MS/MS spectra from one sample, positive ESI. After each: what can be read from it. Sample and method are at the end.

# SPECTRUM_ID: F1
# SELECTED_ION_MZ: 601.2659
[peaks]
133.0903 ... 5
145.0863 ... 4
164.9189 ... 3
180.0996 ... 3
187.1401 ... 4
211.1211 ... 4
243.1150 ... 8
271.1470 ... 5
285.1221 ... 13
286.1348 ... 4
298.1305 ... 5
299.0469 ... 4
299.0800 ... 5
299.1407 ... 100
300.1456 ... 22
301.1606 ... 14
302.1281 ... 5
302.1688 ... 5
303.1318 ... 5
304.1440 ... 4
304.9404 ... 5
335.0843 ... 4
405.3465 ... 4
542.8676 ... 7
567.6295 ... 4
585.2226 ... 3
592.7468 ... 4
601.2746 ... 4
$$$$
Best ion formula, uncertain: C33H37N4O7+. This scan alone may not settle the call. Confidence 0.78. Retention 3.6 min.
Peaks:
- 301.1606: C22H21O+
- 302.1281: C19H16N3O+

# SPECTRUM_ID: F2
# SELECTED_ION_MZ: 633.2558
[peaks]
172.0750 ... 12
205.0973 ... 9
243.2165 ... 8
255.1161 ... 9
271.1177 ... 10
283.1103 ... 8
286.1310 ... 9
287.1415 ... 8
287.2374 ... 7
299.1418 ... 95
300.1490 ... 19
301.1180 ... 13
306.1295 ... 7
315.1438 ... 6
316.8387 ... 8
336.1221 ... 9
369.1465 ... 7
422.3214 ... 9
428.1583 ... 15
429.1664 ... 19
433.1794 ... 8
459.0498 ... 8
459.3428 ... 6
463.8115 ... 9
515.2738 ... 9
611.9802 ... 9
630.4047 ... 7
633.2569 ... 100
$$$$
Best ion formula, uncertain: C33H37N4O9+. The call may need more than this one scan. Confidence 0.58. Retention 3.7 min.
Peaks:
- 172.0750: C11H10NO+
- 205.0973: C11H13N2O2+
- 300.1490: C20H18N3+
- 301.1180: C16H17N2O4+
- 428.1583: C25H22N3O4+
- 633.2569: precursor

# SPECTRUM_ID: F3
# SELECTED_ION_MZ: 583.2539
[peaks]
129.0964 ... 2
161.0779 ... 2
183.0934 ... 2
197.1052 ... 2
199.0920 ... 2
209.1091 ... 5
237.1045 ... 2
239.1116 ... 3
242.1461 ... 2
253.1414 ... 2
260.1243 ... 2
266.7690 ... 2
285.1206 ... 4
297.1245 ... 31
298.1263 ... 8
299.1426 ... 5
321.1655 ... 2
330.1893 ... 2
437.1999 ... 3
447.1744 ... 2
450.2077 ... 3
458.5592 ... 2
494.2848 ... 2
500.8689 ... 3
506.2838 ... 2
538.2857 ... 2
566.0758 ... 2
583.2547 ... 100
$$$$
Best ion formula, uncertain: C33H35N4O6+. Confidence 0.59. Retention 3.7 min.
Ranked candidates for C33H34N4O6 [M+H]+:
- C=CC1=C(C)C(=O)NC1=Cc1[nH]c(Cc2[nH]c3c(c2CCC(=O)O)C(C)C2=C(C=C)C(=O)NC2=C3)c(CCC(=O)O)c1C (0.08)
- COc1cn2c(c(Cc3c4n(cc(OC)c3=O)-c3c(ccnc3CC(C)C)C4O)c1=O)C(=O)c1ccnc(CC(C)C)c1-2 (in silico) (0.04)
- other (0.88)
Peaks:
- 183.0934: C12H11N2+
- 199.0920: C5H15N2O6+
- 209.1091: C14H13N2+
- 237.1045: C15H13N2O+
- 260.1243: C10H18N3O5+
- 321.1655: C25H21+
- 447.1744: C29H23N2O3+
- 583.2547: precursor

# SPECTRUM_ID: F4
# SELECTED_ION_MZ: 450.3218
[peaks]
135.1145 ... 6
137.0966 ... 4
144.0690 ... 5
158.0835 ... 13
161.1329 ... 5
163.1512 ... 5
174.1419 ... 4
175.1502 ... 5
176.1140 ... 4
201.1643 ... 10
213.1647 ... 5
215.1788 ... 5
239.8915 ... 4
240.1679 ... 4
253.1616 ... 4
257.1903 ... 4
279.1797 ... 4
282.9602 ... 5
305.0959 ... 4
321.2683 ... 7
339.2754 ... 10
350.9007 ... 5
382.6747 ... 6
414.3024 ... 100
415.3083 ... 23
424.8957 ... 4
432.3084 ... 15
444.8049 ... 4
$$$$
Tentatively glycodeoxycholic acid, CC(CCC(=O)NCC(=O)O)C1CCC2C3CCC4CC(O)CCC4(C)C3CC(O)C12C (C26H43NO5, [M+H]+). Confidence 0.58. Retention 3.8 min.
Ranked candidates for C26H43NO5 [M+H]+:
- glycodeoxycholic acid, CC(CCC(=O)NCC(=O)O)C1CCC2C3CCC4CC(O)CCC4(C)C3CC(O)C12C (0.58)
- Glycohyodeoxycholic acid, CC(CCC(=O)NCC(=O)O)C1CCC2C3CC(O)C4CC(O)CCC4(C)C3CCC12C (0.04)
- other (0.38)
Peaks:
- 137.0966: C9H13O+
- 161.1329: C12H17+
- 175.1502: C13H19+
- 201.1643: C15H21+
- 213.1647: C16H21+
- 215.1788: C16H23+
- 414.3024: C26H40NO3+ (2 H2O lost)
- 432.3084: C26H42NO4+ (H2O lost)

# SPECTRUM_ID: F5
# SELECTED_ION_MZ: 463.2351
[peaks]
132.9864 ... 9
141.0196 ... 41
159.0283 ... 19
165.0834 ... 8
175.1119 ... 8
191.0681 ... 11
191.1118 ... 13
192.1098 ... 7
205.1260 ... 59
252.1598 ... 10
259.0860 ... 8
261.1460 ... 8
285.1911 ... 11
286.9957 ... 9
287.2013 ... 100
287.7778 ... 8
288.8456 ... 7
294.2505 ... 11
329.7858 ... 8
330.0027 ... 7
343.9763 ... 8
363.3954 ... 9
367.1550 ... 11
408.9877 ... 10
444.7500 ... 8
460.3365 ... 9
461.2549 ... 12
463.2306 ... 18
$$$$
Best ion formula, uncertain: C25H35O8+. This scan alone may not settle the call. Confidence 0.77. Retention 3.8 min.
Peaks:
- 141.0196: C6H5O4+
- 159.0283: C6H7O5+
- 175.1119: C12H15O+
- 191.0681: C11H11O3+
- 261.1460: C16H21O3+
- 287.2013: C19H27O2+
- 367.1550: C22H23O5+ (C3H12O3 lost)
- 463.2306: precursor

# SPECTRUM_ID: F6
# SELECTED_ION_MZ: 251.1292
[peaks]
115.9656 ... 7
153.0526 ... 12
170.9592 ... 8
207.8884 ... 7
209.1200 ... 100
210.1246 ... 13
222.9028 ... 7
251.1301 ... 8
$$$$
The ion is C14H19O4+. This scan alone may not settle the call. Much of the strong signal is not assigned to this ion. Retention 3.8 min.

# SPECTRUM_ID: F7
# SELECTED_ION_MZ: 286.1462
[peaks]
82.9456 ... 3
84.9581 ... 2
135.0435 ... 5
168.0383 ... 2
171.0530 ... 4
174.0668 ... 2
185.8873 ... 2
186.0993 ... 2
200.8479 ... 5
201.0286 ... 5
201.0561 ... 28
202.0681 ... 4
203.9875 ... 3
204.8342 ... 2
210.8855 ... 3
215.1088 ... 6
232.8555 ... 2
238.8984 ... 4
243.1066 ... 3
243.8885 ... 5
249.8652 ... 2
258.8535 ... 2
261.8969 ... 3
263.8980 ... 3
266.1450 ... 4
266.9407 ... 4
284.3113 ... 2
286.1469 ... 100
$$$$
The ion is C17H20NO3+. This scan alone may not settle the call. Retention 3.9 min.

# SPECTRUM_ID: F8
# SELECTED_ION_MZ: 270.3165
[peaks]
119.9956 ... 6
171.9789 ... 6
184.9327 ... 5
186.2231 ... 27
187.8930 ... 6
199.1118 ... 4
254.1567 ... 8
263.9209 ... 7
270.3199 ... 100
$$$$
Ranked ion formulas (unconfirmed): C18H40N+ 0.14. Retention 4.1 min.

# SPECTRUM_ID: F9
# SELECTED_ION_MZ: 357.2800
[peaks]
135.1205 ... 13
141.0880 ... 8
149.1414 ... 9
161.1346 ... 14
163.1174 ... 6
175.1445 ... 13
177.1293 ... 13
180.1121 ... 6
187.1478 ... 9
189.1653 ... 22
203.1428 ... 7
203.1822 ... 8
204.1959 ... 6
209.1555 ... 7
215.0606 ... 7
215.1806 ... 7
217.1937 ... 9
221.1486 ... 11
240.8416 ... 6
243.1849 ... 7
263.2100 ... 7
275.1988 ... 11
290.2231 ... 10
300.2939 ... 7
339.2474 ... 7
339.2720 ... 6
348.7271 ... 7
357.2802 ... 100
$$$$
Best ion formula, uncertain: C24H37O2+. Retention 4.1 min.

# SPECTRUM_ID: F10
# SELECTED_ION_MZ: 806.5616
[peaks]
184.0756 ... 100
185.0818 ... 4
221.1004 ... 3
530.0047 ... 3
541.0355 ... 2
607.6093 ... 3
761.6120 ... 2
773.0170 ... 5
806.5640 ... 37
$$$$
C46H81NO8P+; most likely C46H80NO8P as [M+H]+. No structure assigned. Confidence 0.75. Retention 4.3 min.
Peaks:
- 184.0756: C12H10NO+
- 806.5640: precursor

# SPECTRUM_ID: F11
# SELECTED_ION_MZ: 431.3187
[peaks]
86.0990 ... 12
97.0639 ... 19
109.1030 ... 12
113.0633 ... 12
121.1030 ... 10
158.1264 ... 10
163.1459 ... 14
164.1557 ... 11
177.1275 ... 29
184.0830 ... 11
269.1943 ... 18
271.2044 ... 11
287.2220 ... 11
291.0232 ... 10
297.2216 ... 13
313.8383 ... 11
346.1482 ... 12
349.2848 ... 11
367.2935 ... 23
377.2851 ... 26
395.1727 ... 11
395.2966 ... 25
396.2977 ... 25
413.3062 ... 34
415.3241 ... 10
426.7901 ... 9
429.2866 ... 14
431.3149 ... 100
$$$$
Best ion formula, uncertain: C27H43O4+. Retention 4.4 min.

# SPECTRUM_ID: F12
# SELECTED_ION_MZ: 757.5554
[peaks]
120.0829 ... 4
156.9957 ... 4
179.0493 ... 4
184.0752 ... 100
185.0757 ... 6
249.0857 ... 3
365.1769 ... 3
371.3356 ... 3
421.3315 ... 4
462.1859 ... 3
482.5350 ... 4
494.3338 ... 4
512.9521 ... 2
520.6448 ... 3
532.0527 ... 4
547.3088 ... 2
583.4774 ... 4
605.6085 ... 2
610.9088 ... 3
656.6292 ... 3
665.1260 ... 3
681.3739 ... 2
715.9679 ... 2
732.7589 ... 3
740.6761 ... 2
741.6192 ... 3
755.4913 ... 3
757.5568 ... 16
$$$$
Tentatively the lipid PC 34:3 (C42H78NO8P, [M+H]+). What was isolated is the M+1 isotope of that ion. Confidence 0.61. Retention 4.6 min.

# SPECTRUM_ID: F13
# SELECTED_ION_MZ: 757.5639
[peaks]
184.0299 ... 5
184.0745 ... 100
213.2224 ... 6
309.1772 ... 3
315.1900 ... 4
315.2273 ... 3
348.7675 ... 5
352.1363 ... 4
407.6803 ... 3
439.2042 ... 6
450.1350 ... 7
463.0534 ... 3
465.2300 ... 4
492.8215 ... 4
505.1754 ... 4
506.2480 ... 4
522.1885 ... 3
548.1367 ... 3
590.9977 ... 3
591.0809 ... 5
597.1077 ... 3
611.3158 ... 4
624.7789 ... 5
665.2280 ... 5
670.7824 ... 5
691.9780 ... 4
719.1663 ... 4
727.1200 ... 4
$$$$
Tentatively the lipid PC 34:3 (C42H78NO8P, [M+H]+). What was isolated is the M+1 isotope of that ion. Confidence 0.55. Retention 4.7 min.

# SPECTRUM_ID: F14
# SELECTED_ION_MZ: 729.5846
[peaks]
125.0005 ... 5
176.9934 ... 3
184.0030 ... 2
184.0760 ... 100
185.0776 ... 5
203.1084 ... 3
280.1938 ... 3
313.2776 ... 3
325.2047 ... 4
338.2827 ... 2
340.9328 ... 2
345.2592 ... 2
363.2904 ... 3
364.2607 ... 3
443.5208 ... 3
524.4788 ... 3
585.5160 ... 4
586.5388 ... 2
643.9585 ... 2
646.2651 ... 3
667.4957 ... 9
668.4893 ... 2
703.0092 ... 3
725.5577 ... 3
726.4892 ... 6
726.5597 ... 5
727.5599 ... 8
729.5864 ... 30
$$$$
Probably SM 36:2;O2, C41H81N2O6P, as [M+H]+. Confidence 0.73. Retention 4.9 min.
Peaks:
- 125.0005: C2H6O4P+
- 184.0760: C12H10NO+
- 729.5864: precursor

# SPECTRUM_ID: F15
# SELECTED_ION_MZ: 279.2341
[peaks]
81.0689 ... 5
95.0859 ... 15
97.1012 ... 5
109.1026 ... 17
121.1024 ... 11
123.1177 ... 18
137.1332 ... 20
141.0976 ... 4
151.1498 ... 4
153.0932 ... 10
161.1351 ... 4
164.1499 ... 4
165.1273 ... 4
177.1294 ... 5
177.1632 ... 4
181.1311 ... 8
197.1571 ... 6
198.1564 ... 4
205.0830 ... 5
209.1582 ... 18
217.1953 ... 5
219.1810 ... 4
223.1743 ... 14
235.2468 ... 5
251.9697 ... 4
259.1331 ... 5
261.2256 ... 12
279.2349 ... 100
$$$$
Best ion formula, uncertain: C18H31O2+. Retention 5.0 min.

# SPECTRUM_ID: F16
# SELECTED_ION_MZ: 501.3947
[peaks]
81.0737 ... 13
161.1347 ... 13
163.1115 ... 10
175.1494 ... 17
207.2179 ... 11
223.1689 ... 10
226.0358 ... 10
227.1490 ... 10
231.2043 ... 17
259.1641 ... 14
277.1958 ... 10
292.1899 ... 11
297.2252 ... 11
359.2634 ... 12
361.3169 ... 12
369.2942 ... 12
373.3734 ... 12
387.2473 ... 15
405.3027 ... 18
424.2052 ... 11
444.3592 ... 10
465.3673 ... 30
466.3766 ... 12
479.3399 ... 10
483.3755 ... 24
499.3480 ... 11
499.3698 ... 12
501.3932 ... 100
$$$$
Best ion formula, uncertain: C32H53O4+. This scan alone may not settle the call. Much of the strong signal is not assigned to this ion. Retention 5.1 min.

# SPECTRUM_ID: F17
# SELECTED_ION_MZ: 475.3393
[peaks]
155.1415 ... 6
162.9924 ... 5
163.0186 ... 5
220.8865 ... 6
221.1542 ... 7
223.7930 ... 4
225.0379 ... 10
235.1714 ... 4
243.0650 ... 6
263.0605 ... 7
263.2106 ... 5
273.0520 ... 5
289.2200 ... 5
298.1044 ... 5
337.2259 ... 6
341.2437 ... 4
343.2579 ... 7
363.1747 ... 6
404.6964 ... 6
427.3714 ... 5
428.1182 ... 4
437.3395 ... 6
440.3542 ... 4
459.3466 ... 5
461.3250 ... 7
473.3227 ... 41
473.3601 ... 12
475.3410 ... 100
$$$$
Best ion formula, uncertain: C29H47O5+. This scan alone may not settle the call. Retention 5.1 min.

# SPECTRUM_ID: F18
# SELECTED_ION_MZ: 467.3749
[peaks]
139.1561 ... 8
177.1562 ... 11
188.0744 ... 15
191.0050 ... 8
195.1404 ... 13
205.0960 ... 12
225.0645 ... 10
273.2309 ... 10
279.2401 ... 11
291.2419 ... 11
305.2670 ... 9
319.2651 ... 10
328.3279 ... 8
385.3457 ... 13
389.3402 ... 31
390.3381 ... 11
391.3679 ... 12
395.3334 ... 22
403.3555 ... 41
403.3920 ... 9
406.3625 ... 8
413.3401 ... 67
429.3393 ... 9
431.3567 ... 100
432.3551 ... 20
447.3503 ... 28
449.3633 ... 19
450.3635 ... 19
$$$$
Best ion formula, uncertain: C28H51O5+. Confidence 0.67. Retention 5.1 min.
Peaks:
- 305.2670: C17H37O4+
- 319.2651: C21H35O2+
- 385.3457: C27H45O+ (CH6O4 lost)
- 389.3402: C26H45O2+ (C2H6O3 lost)
- 395.3334: C28H43O+ (H8O4 lost)
- 403.3555: C27H47O2+ (CH2O2 + H2O lost)
- 413.3401: C28H45O2+ (3 H2O lost)
- 431.3567: C28H47O3+ (2 H2O lost)
- 449.3633: C28H49O4+ (H2O lost)

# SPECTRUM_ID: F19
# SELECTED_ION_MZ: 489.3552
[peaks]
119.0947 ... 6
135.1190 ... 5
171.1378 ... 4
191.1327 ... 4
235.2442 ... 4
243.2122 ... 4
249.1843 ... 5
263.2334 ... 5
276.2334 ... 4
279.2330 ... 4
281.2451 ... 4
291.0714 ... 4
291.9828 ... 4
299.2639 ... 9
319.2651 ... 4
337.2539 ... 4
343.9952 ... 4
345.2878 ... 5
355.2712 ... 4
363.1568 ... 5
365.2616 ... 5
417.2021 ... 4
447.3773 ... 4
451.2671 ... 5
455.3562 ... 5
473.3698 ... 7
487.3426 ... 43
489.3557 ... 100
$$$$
The ion is C30H49O5+. This scan alone may not settle the call. Retention 5.1 min.

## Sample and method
Organism: Homo sapiens
Instrument: maXis
Preparation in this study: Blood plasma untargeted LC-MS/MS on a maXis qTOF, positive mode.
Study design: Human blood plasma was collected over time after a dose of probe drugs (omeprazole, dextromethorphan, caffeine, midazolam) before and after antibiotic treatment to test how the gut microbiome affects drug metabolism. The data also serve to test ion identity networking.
Clinical group: after antibiotics
Treatment: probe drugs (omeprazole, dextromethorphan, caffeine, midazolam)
Method: LC-MS/MS positive mode maXis
Time: 060 min after dosing
Material: blood plasma
Dataset: INN - Drug Metabolism Blood
MassIVE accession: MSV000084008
